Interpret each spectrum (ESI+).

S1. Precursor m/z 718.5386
**+++ (> 50 %)** 83.083; 97.100 [C7H13+]
**++ (10–50 %)** 57.076; 165.175; 577.524 [C37H69O4+]
**+ (≤ 10 %)** 81.069 [C6H9+]; 308.278; 341.327
Annotation?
Ion formula probably C39H77NO8P+. Class: Glycerophospholipids. Eluted at 34.0 min.

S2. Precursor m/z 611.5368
**+++ (> 50 %)** 115.085 [C5H11N2O+]
**++ (10–50 %)** 70.066 [C4H8N+]; 116.068; 123.119; 255.225; 283.272 [C17H35N2O+]; 284.268; 311.289; 338.255
**+ (≤ 10 %)** 57.066; 75.042 [C3H7O2+]; 83.080; 219.203; 351.306
Best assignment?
C36H71N2O5+; most likely C36H70N2O5 as [M+H]+. No structure assigned. Class: Carboxylic acids and derivatives. A better scan would help confirm this. Eluted at 33.8 min.
Chance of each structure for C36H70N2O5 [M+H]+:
CCCCCCCCCCCCCCCC(=O)OC(CCCCCCC)CCCCCCC(=O)NC(CCCN)C(=O)O: 8%
CCCCCCCCCCCCCCCC(=O)OC(CCCCCCCCCCCC)CC(=O)NC(CCCN)C(=O)O (in silico): 6%
other: 86%

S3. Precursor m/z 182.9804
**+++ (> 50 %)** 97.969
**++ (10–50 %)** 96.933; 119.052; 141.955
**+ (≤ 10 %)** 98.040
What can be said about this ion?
Reads as inorganic or metal-containing ion. Eluted at 35.7 min.

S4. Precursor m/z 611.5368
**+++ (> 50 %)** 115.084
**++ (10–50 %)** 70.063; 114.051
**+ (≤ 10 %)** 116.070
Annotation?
Ion formula probably C36H71N2O5+. A better scan would help confirm this. Eluted at 33.0 min.

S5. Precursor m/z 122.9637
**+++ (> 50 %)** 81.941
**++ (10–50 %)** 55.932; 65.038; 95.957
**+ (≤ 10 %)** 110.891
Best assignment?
Reads as inorganic or metal-containing ion. Eluted at 34.6 min.

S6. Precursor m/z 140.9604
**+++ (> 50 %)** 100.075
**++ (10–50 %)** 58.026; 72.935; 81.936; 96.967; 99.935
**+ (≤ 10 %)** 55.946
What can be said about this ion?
Reads as inorganic or metal-containing ion. A better scan would help confirm this. Eluted at 34.5 min.

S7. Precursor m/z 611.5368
**+++ (> 50 %)** 115.087 [C5H11N2O+]
**++ (10–50 %)** 57.067; 70.066 [C4H8N+]; 352.289
**+ (≤ 10 %)** 71.060; 119.152; 351.294
Annotation?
[M+H]+ of C36H70N2O5; probably NAOrn 15:0/16:0, CCCCCCCCCCCCCCC(=O)OC(CCCCCCCC)CCCCCCC(=O)NC(CCCN)C(=O)O or a near isomer. Class: Carboxylic acids and derivatives. Eluted at 33.6 min.

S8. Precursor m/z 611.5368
**+++ (> 50 %)** 70.065 [C4H8N+]
**++ (10–50 %)** 95.085 [C7H11+]; 113.066; 115.091; 305.303; 369.295
**+ (≤ 10 %)** 116.064; 490.666
What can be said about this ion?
Ion formula probably C36H71N2O5+. Eluted at 33.4 min.
Chance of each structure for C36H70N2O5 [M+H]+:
5-amino-2-(9-decanoyloxyhenicosanoylamino)pentanoic acid, CCCCCCCCCCCCC(CCCCCCCC(=O)NC(CCCN)C(=O)O)OC(=O)CCCCCCCCC: 16%
5-amino-2-(7-henicosanoyloxydecanoylamino)pentanoic acid, CCCCCCCCCCCCCCCCCCCCC(=O)OC(CCC)CCCCCC(=O)NC(CCCN)C(=O)O: 6%
5-amino-2-(9-undecanoyloxyicosanoylamino)pentanoic acid, CCCCCCCCCCCC(CCCCCCCC(=O)NC(CCCN)C(=O)O)OC(=O)CCCCCCCCCC: 6%
other: 72%

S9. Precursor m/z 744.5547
**+++ (> 50 %)** 67.054 [C5H7+]; 81.069 [C6H9+]; 111.111
**++ (10–50 %)** 83.087 [C6H11+]; 109.098; 149.124; 233.218; 279.261; 603.555; 604.966
**+ (≤ 10 %)** 97.104; 121.095; 135.124; 294.263
What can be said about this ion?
C41H79NO8P+; most likely C41H75O8P as [M+NH4]+. No structure assigned. Eluted at 33.9 min.

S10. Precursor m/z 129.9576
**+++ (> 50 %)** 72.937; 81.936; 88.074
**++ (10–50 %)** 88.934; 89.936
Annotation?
Reads as inorganic or metal-containing ion. A better scan would help confirm this. Eluted at 34.5 min.

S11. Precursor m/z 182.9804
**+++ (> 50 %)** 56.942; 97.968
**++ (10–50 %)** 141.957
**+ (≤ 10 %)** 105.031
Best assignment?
Reads as inorganic or metal-containing ion. A better scan would help confirm this. Eluted at 35.7 min.

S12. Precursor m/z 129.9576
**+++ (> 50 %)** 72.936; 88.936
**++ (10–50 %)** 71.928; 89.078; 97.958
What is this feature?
Reads as inorganic or metal-containing ion. A better scan would help confirm this. Eluted at 34.6 min.

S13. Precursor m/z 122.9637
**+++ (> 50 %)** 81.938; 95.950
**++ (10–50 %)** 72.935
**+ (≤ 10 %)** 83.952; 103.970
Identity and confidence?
Reads as inorganic or metal-containing ion. A better scan would help confirm this. Eluted at 34.4 min.

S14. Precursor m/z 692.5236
**+++ (> 50 %)** 57.072; 81.068; 95.087 [C7H11+]; 109.100 [C8H13+]
**++ (10–50 %)** 69.069 [C5H9+]; 71.086 [C5H11+]; 83.084 [C6H11+]; 97.103 [C7H13+]; 123.115; 299.240; 551.507 [C35H67O4+]
**+ (≤ 10 %)** 85.101 [C6H13+]; 179.171; 327.278
What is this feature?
The ion is C37H75NO8P+. Class: Glycerophospholipids. Eluted at 33.9 min.

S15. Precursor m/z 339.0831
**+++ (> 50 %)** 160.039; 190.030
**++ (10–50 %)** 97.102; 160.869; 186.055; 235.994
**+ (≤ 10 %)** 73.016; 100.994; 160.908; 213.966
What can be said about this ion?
Formula candidates: C14H15N2O8+, score 0.68; C15H19N2O3S2+, score 0.18. The first would be C14H14N2O8 as [M+H]+. Under C14H15N2O8+: assigned ions: 186.055 C11H8NO2+, 160.039 C9H6NO2+. Eluted at 33.9 min.

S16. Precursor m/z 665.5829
**+++ (> 50 %)** 70.064 [C4H8N+]; 115.086 [C5H11N2O+]
**++ (10–50 %)** 57.070 [C4H9+]; 71.084 [C5H11+]; 351.296 [C21H39N2O2+]; 352.287; 370.285; 464.720
**+ (≤ 10 %)** 73.979; 109.098; 117.067 [C4H9N2O2+]; 227.894; 599.256
Annotation?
C40H77N2O5+; most likely C40H76N2O5 as [M+H]+. No structure assigned. Eluted at 33.7 min.
Chance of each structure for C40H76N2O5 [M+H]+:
CCCCCCCCCC=CCCCCCCCC(=O)OC(CCCCCCCC)CCCCCCC(=O)NC(CCCN)C(=O)O: 11%
CCCCCCCCCCCCCC(CC(=O)NC(CCCN)C(=O)O)OC(=O)CCCCCCCCCC1CC1CCCCCC: 10%
CCCCCCC=CCCCCCCCC(=O)OC(CCCCCCCCCC)CCCCCCCC(=O)NC(CCCN)C(=O)O: 8%
CCCCCCCCC=CCCCC(CCCCCCCC(=O)NC(CCCN)C(=O)O)OC(=O)CCCCCCCCCCCC: 3%
other: 68%

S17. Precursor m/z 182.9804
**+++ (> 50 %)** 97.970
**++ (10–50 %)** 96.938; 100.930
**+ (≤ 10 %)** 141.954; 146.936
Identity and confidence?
Reads as inorganic or metal-containing ion. A better scan would help confirm this. Eluted at 35.5 min.

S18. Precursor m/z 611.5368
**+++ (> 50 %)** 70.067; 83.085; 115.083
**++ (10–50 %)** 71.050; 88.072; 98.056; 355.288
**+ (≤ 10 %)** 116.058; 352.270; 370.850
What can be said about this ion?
Ion formula probably C36H71N2O5+. Eluted at 32.0 min.

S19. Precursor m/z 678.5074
**+++ (> 50 %)** 55.053 [C4H7+]; 71.084 [C5H11+]; 95.085 [C7H11+]
**++ (10–50 %)** 67.052; 85.065 [C5H9O+]; 111.110; 125.133 [C9H17+]; 282.270; 538.482 [C33H64NO4+]; 540.405 [C27H59NO7P+]
**+ (≤ 10 %)** 537.499
Best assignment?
Ion formula probably C36H73NO8P+. Class: Glycerophospholipids. A better scan would help confirm this. Eluted at 34.2 min.

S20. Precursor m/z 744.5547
**+++ (> 50 %)** 67.054 [C5H7+]; 81.070 [C6H9+]; 83.086 [C6H11+]
**++ (10–50 %)** 85.065 [C5H9O+]; 95.084 [C7H11+]; 97.098
**+ (≤ 10 %)** 149.125
Which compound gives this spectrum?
Ion formula probably C41H79NO8P+. Class: Glycerophospholipids. Eluted at 34.2 min.

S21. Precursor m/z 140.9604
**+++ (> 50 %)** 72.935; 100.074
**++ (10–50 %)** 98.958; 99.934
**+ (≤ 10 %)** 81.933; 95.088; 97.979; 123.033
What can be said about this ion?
Reads as inorganic or metal-containing ion. A better scan would help confirm this. Eluted at 34.7 min.

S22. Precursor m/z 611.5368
**+++ (> 50 %)** 115.085 [C5H11N2O+]
**++ (10–50 %)** 70.068; 85.103; 283.257
**+ (≤ 10 %)** 113.067; 333.281 [C22H37O2+]; 351.296
Identity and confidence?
C36H71N2O5+; most likely C36H70N2O5 as [M+H]+. No structure assigned. A better scan would help confirm this. Eluted at 33.6 min.
Chance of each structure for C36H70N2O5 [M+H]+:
CCCCCCCCCCCCCCCC(=O)OC(CCCCCCC)CCCCCCC(=O)NC(CCCN)C(=O)O: 8%
CCCCCCCCCCCCCCCC(=O)OC(CCCCCCCCCCCC)CC(=O)NC(CCCN)C(=O)O (in silico): 6%
other: 86%

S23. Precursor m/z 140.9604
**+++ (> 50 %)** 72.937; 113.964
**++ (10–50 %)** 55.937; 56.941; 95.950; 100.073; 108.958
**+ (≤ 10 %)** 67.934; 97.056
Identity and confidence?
Reads as inorganic or metal-containing ion. Eluted at 34.8 min.

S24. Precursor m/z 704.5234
**+++ (> 50 %)** 57.071 [C4H9+]; 95.085 [C7H11+]
**++ (10–50 %)** 53.036; 55.053 [C4H7+]; 65.043; 71.091; 109.104; 123.112; 135.117 [C10H15+]; 313.271 [C19H37O3+]; 563.526
**+ (≤ 10 %)** 53.053; 69.064; 99.071
Annotation?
Ion formula probably C38H75NO8P+. Class: Glycerophospholipids. Eluted at 33.9 min.

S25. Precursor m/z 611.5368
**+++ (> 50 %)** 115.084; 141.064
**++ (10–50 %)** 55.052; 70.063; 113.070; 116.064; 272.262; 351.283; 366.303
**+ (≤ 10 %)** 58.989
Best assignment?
The ion is C36H71N2O5+. A better scan would help confirm this. Eluted at 32.2 min.

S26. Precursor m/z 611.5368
**+++ (> 50 %)** 115.086 [C5H11N2O+]
**++ (10–50 %)** 70.064 [C4H8N+]; 107.085 [C8H11+]; 333.278; 351.287
What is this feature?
C36H71N2O5+; most likely C36H70N2O5 as [M+H]+. No structure assigned. Eluted at 31.9 min.
Chance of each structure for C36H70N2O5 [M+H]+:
5-amino-2-(7-henicosanoyloxydecanoylamino)pentanoic acid, CCCCCCCCCCCCCCCCCCCCC(=O)OC(CCC)CCCCCC(=O)NC(CCCN)C(=O)O: 18%
CCCCCCCCCCCCCCCCC(=O)OC(CCCCCC)CCCCCCC(=O)NC(CCCN)C(=O)O: 12%
CCCCCCCCCCCCCCCC(=O)OC(CCCCCCC)CCCCCCC(=O)NC(CCCN)C(=O)O: 11%
5-amino-2-(9-decanoyloxyhenicosanoylamino)pentanoic acid, CCCCCCCCCCCCC(CCCCCCCC(=O)NC(CCCN)C(=O)O)OC(=O)CCCCCCCCC: 9%
NAOrn 15:0/16:0, CCCCCCCCCCCCCCC(=O)OC(CCCCCCCC)CCCCCCC(=O)NC(CCCN)C(=O)O: 8%
other: 42%

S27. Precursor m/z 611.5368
**+++ (> 50 %)** 115.085 [C5H11N2O+]
**++ (10–50 %)** 70.060; 333.288 [C21H37N2O+]
**+ (≤ 10 %)** 116.070; 352.282 [C21H38NO3+]; 369.329
Identity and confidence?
[M+H]+ of C36H70N2O5; probably NAOrn 15:0/16:0, CCCCCCCCCCCCCCC(=O)OC(CCCCCCCC)CCCCCCC(=O)NC(CCCN)C(=O)O or a near isomer. Class: Carboxylic acids and derivatives. Eluted at 31.6 min.

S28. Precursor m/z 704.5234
**+++ (> 50 %)** 81.071 [C6H9+]
**++ (10–50 %)** 71.085 [C5H11+]; 79.050; 83.085 [C6H11+]; 109.098; 111.116 [C8H15+]; 128.077; 135.113; 137.129
**+ (≤ 10 %)** 57.068 [C4H9+]; 69.072 [C5H9+]; 95.082; 294.284; 565.582
What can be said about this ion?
Ion formula probably C38H75NO8P+. Eluted at 34.1 min.

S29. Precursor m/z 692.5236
**+++ (> 50 %)** 57.067; 83.084 [C6H11+]; 95.086 [C7H11+]
**++ (10–50 %)** 69.069 [C5H9+]; 81.071 [C6H9+]; 97.094; 123.116 [C9H15+]; 130.058; 551.492
**+ (≤ 10 %)** 99.077; 125.132 [C9H17+]; 269.790; 328.295; 552.848
Identity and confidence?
C37H75NO8P+; most likely C37H71O8P as [M+NH4]+. No structure assigned. Class: Glycerophospholipids. Eluted at 33.7 min.

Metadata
Species: Streptomyces sp.
MS platform: 6530A Q-TOF LC/MS
Latitude and longitude as deposited: 18.06 N, 89.48 W
Strain: KL109B
Data set: Mexican Actinobacterial Isolates
